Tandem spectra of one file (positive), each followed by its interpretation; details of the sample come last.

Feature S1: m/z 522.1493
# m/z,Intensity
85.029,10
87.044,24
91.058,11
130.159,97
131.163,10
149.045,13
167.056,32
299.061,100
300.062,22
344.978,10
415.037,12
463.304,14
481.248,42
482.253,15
Reads as siloxane background ion. Elutes at 682 s.

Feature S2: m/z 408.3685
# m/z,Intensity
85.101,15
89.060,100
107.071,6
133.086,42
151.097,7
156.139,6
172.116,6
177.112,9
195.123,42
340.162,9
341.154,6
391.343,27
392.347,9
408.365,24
By mass alone: 107.071 C4H11O3+, 89.060 C4H9O2+, 85.101 C6H13+. Formula: undetermined. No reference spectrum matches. Elutes at 682 s.

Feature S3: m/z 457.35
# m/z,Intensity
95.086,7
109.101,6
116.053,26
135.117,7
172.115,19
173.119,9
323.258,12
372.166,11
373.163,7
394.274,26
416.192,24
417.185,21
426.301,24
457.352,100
By mass alone: 109.101 C8H13+, 95.086 C7H11+. Formula: undetermined. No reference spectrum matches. Elutes at 682 s.

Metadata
Source given for the study: environmental samples
Acquired on: Q Exactive
Preparation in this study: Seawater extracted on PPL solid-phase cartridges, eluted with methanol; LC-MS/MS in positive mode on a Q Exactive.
This injection: method: positive mode; extract: PPL solid-phase extraction; material: seawater dissolved organic matter
Title: Marine DOM Hawaii K-Bay Survey
Keywords: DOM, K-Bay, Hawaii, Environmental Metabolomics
